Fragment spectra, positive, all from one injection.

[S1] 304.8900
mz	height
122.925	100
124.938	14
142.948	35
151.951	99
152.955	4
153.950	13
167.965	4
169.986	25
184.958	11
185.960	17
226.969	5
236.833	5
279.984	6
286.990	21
Likely inorganic or metal-containing ion. Confidence 0.80. tR 0.2 min.

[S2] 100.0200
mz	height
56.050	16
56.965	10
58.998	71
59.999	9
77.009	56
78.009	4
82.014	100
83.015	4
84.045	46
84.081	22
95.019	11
Unassigned. tR 0.2 min.

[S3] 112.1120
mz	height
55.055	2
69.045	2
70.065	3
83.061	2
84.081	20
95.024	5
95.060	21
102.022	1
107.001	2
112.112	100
Ion formula C7H14N+; adduct and structure open. Possibly formed in the source. tR 0.2 min.

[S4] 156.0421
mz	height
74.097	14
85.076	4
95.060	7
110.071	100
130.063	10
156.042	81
Likely inorganic or metal-containing ion. A better scan would help confirm this. Confidence 0.78. tR 0.2 min.

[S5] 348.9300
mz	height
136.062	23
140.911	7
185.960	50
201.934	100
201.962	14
Likely inorganic or metal-containing ion. Confidence 0.80. tR 0.3 min.

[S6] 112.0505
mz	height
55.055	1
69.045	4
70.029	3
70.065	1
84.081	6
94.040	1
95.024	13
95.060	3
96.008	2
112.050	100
Likely Cytosine, N=c1ccnc(O)[nH]1 (C4H5N3O, [M+H]+). Likely class: Diazines. Confidence 0.71. tR 0.3 min.
Peak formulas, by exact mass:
112.050 C4H6N3O+ (precursor)
95.024 C4H3N2O+ loss of NH3
94.040 C4H4N3+ loss of H2O
70.029 C3H4NO+ loss of CH2N2
69.045 C3H5N2+ loss of HNCO
Candidates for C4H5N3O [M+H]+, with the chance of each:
Cytosine, N=c1ccnc(O)[nH]1 0.71
Isocytosine, Nc1nc(=O)cc[nH]1 0.04
none of these 0.25

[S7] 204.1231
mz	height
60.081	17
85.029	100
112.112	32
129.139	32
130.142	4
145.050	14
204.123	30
[M]+ of C9H18NO4; a weak lead is Acetylcarnitine, CC(=O)OC(CC(=O)O)C[N+](C)(C)C or something close to it. Confidence 0.70. tR 0.3 min.
Peak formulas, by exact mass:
204.123 C9H18NO4+ (precursor)
145.050 C6H9O4+ loss of C3H9N
112.112 C7H14N+ loss of C2H4O4
85.029 C4H5O2+ loss of C5H13NO2
60.081 C3H10N+ loss of C6H8O4
Candidates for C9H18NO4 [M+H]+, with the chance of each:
Acetylcarnitine, CC(=O)OC(CC(=O)O)C[N+](C)(C)C 0.30
none of these 0.70

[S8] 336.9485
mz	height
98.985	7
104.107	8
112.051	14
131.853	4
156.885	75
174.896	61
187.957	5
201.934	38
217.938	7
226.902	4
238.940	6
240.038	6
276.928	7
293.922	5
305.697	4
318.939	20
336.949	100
Likely inorganic or metal-containing ion. Confidence 0.80. tR 0.3 min.

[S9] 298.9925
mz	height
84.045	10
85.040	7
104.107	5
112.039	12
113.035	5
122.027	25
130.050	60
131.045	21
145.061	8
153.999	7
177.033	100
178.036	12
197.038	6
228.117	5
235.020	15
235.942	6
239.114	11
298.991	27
Fragments with one fitting formula: 113.035 C4H5N2O2+, 85.040 C3H5N2O+, 84.045 C4H6NO+. tR 0.3 min.

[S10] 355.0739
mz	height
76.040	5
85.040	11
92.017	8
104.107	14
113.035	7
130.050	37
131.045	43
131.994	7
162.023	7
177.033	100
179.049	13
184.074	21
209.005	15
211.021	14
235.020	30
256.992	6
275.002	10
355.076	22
Likely Cys-Gly disulfide, NC(CSSCC(N)C(=O)NCC(=O)O)C(=O)NCC(=O)O or a close isomer (C10H18N4O6S2, [M+H]+). Confidence 0.73. tR 0.3 min.
Peak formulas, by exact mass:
355.076 C10H19N4O6S2+ (precursor)
235.020 C7H11N2O3S2+ loss of C3H8N2O3
211.021 C5H11N2O3S2+ loss of C5H8N2O3
209.005 C5H9N2O3S2+ loss of C5H10N2O3
179.049 C5H11N2O3S+ loss of C5H8N2O3S
177.033 C5H9N2O3S+ loss of C5H10N2O3S
162.023 C5H8NO3S+ loss of C5H11N3O3S
131.994 C4H6NS2+
131.045 C4H7N2O3+
130.050 C5H8NO3+
113.035 C4H5N2O2+
104.107 C5H14NO+
92.017 C2H6NOS+
85.040 C3H5N2O+
76.040 C2H6NO2+
Candidates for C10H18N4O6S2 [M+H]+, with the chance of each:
Cys-Gly disulfide, NC(CSSCC(N)C(=O)NCC(=O)O)C(=O)NCC(=O)O 0.73
none of these 0.27

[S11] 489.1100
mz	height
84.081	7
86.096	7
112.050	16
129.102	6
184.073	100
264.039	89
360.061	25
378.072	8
Fragments with one fitting formula: 112.050 C4H6N3O+, 86.096 C5H12N+, 84.081 C5H10N+. tR 0.3 min.

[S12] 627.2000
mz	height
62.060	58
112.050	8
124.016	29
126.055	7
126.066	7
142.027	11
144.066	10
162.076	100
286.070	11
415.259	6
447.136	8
Fragments with one fitting formula: 144.066 C6H10NO3+, 112.050 C4H6N3O+, 62.060 C2H8NO+. tR 0.3 min.

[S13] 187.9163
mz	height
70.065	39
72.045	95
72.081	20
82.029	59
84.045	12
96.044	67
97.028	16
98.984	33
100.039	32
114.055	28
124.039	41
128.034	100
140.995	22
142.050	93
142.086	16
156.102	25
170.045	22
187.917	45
Unknown. tR 0.3 min.

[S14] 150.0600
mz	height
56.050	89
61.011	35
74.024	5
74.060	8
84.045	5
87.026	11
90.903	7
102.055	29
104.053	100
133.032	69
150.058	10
C5H12NO2S+; most likely C5H11NO2S as [M+H]+. No structure assigned. Likely class: Carboxylic acids and derivatives. Confidence 0.86. tR 0.3 min.
Peak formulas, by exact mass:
150.058 C5H12NO2S+ (precursor)
133.032 C5H9O2S+ loss of NH3
104.053 C4H10NS+ loss of CH2O2
102.055 C4H8NO2+ loss of CH4S
87.026 C4H7S+ loss of CH5NO2
84.045 C4H6NO+ loss of CH6OS
74.060 C3H8NO+ loss of C2H4OS
74.024 C2H4NO2+ loss of C3H8S
61.011 C2H5S+ loss of C3H7NO2
56.050 C3H6N+ loss of C2H6O2S
Candidates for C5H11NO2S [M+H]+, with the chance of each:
Methionine, CSCCC(N)C(=O)O 0.15
none of these 0.85

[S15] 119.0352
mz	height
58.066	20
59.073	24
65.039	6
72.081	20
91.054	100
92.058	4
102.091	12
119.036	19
Ion formula C5H3N4+; adduct and structure open. Another ion of the same compound would help confirm this. tR 0.3 min.

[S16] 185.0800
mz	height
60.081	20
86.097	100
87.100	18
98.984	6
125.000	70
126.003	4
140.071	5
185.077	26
Unassigned. tR 0.3 min.

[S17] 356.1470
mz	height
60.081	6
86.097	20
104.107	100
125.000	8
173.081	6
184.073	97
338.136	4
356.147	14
Tentatively the lipid LPC 5:1;O (C13H26NO8P, [M+H]+). Confidence 0.90. tR 0.4 min.
Peak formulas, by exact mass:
356.147 C13H27NO8P+ (precursor)
338.136 C13H25NO7P+ loss of H2O
184.073 C5H15NO4P+ loss of C8H12O4
173.081 C8H13O4+ loss of C5H14NO4P
125.000 C2H6O4P+
104.107 C5H14NO+
86.097 C5H12N+
60.081 C3H10N+

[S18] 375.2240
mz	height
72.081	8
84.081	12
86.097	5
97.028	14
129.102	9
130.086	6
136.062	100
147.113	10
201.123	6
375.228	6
Tentative composition C16H31N4O6+. A better scan would help confirm this. tR 0.4 min.

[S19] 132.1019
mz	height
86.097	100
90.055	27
[M+H]+ of C6H13NO2; a weak lead is Leucine, CC(C)CC(N)C(=O)O or something close to it. Likely class: Carboxylic acids and derivatives. Confidence 0.55. tR 0.4 min.
Peak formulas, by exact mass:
90.055 C3H8NO2+ loss of C3H6
86.097 C5H12N+ loss of CH2O2
Candidates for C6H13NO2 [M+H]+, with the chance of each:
Leucine, CC(C)CC(N)C(=O)O 0.55
Isoleucine, CCC(C)C(N)C(=O)O 0.06
none of these 0.39

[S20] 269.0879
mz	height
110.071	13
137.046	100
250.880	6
Likely Inosine, O=c1nc[nH]c2c1ncn2C1OC(CO)C(O)C1O (C10H12N4O5, [M+H]+). Likely class: Purine nucleosides. Confidence 0.73. tR 0.4 min.
Peak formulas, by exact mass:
137.046 C5H5N4O+ loss of C5H8O4
110.071 C5H8N3+ loss of C5H5NO5
Candidates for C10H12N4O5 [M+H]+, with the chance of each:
Inosine, O=c1nc[nH]c2c1ncn2C1OC(CO)C(O)C1O 0.73
Allopurinol riboside, OCC1OC(n2ncc3c(O)ncnc32)C(O)C1O 0.10
none of these 0.17

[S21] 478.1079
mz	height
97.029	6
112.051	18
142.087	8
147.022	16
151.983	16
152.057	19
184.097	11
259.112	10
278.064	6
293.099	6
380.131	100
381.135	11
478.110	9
Neutral losses: H3PO4 to 380.131. Fragments with one fitting formula: 142.087 C7H12NO2+, 112.051 C4H6N3O+, 97.029 C5H5O2+. tR 0.4 min.

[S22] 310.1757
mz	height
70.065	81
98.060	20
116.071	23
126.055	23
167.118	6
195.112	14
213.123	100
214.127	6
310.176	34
Likely Pro-Pro-Pro, O=C(O)C1CCCN1C(=O)C1CCCN1C(=O)C1CCCN1 or a close isomer (C15H23N3O4, [M+H]+). Likely class: Polypeptides. Confidence 0.79. tR 0.4 min.
Peak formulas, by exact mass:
310.176 C15H24N3O4+ (precursor)
213.123 C10H17N2O3+ loss of C5H7NO
195.112 C10H15N2O2+ loss of C5H9NO2
167.118 C9H15N2O+ loss of C6H9NO3
126.055 C6H8NO2+ loss of C9H16N2O2
116.071 C5H10NO2+ loss of C10H14N2O2
98.060 C5H8NO+
70.065 C4H8N+
Candidates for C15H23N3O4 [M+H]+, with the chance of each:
Pro-Pro-Pro, O=C(O)C1CCCN1C(=O)C1CCCN1C(=O)C1CCCN1 0.79
none of these 0.21

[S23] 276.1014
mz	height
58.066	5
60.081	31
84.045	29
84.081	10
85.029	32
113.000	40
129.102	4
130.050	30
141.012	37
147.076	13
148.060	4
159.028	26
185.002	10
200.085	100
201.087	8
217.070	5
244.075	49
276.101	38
Neutral losses: CH4O to 244.075. Fragments with one fitting formula: 147.076 C5H11N2O3+, 130.050 C5H8NO3+, 85.029 C4H5O2+, 84.081 C5H10N+, 84.045 C4H6NO+, 60.081 C3H10N+. tR 0.4 min.

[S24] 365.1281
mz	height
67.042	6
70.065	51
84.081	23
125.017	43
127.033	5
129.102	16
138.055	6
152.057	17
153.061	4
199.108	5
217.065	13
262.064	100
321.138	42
Tentative composition C16H21N4O4S+. A better scan would help confirm this. Confidence 0.80. tR 0.4 min.
Peak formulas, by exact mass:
321.138 C15H21N4O2S+ loss of CO2
262.064 C12H12N3O2S+ loss of C4H9NO2
217.065 C8H13N2O3S+ loss of C8H8N2O
199.108 C9H15N2O3+ loss of C7H6N2OS
138.055 C7H8NO2+
129.102 C6H13N2O+
127.033 C5H7N2S+
125.017 C5H5N2S+
84.081 C5H10N+
70.065 C4H8N+
Candidates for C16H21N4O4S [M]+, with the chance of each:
C[N+](C)(C)C(Cc1cnc(SCc2ccc([N+](=O)[O-])cc2)[nH]1)C(=O)O (in silico) 0.14
none of these 0.86

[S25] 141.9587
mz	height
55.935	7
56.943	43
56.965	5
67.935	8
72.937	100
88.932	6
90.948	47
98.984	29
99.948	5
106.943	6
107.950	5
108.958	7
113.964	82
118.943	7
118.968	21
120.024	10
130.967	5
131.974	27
Likely inorganic or metal-containing ion. Confidence 0.80. tR 0.4 min.

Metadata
Organism: Mus musculus
Mass spectrometer: Q Exactive
Preparation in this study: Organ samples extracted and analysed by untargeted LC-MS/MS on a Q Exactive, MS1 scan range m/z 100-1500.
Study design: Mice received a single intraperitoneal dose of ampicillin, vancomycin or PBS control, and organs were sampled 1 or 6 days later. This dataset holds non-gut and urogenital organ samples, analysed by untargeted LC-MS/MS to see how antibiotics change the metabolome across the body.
Run details: sex: female; material: thymus
Title: ABX 3D Mouse Plates 22-28
